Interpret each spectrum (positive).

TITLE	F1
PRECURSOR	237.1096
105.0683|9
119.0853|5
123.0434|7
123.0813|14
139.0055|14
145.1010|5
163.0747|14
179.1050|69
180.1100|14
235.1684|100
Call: Tentative composition C11H18NaO4+. This spectrum alone may not be enough to confirm it. Much of the strong signal is not assigned to this ion. tR 418 s.

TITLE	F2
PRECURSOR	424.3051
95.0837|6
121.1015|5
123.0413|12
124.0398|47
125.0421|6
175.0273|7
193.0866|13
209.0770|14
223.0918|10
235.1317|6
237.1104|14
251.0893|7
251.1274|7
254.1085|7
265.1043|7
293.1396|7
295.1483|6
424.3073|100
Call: Tentative composition C24H42NO5+. tR 419 s.

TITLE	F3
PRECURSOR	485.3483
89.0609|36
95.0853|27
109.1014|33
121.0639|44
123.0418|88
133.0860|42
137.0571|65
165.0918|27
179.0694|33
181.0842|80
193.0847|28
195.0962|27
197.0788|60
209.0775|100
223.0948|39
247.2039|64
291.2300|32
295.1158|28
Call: Tentative composition C27H49O7+. This scan alone may not settle the call. tR 458 s.

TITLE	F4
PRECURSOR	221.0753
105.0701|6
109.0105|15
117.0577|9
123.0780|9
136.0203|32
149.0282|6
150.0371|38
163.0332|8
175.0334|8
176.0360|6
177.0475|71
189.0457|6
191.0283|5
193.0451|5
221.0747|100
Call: Likely 2-(4-Morpholinyl)benzothiazole, c1ccc2sc(N3CCOCC3)nc2c1 or a close isomer (C11H12N2OS, [M+H]+). tR 485 s.
Fragment ions: m/z 221.0747 precursor | m/z 177.0475 C9H9N2S+ loss of C2H4O | m/z 150.0371 C8H8NS+ loss of C3H5NO | m/z 117.0577 C8H7N+• | m/z 109.0105 C6H5S+ | m/z 105.0701 C8H9+
Chance of each structure for C11H12N2OS [M+H]+: 2-(4-Morpholinyl)benzothiazole, c1ccc2sc(N3CCOCC3)nc2c1 (46%) | other (54%)

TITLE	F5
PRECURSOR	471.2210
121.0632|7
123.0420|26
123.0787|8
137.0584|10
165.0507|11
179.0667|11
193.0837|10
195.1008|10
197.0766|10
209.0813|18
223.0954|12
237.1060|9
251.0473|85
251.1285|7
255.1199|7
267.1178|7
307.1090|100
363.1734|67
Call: Not annotated. tR 499 s.

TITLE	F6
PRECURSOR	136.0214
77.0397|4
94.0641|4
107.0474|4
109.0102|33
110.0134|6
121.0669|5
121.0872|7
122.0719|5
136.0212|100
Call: Tentative composition C7H6NS+. This spectrum alone may not be enough to confirm it. tR 669 s.

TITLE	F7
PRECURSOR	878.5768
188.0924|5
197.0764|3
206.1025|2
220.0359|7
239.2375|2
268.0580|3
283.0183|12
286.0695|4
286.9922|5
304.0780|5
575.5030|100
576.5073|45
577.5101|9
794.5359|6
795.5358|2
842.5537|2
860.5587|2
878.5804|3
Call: Tentatively CCCCCC=CCC=CCCCCCCCC(=O)OC(COC(=O)CCCCCCCCCCCCCCC)COP(=O)(O)OCCNCC1(O)OCC(O)C(O)C1O or a related isomer (C45H84NO13P, [M+H]+). Likely class: Glycerophospholipids. tR 788 s.
Fragment ions: m/z 878.5804 precursor | m/z 575.5030 C37H67O4+ | m/z 304.0780 C8H19NO9P+ | m/z 220.0359 C7H11NO5P+ | m/z 188.0924 C8H14NO4+
Chance of each structure for C45H84NO13P [M+H]+: CCCCCC=CCC=CCCCCCCCC(=O)OC(COC(=O)CCCCCCCCCCCCCCC)COP(=O)(O)OCCNCC1(O)OCC(O)C(O)C1O (59%) | other (41%)

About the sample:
Source given for the study: food metagenome
Mass spectrometer: maXis
Study design: A reference collection of about 3500 food and beverage samples from the Global FoodOmics Project, analysed by untargeted LC-MS/MS to support a food-specific spectral search tool. The runs are not arranged as a controlled experiment with comparison groups.
Method: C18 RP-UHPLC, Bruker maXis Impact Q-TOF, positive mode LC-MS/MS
Extract: ethanol
Material: food and beverage
Project: Global Foodomics dataset 3500
MassIVE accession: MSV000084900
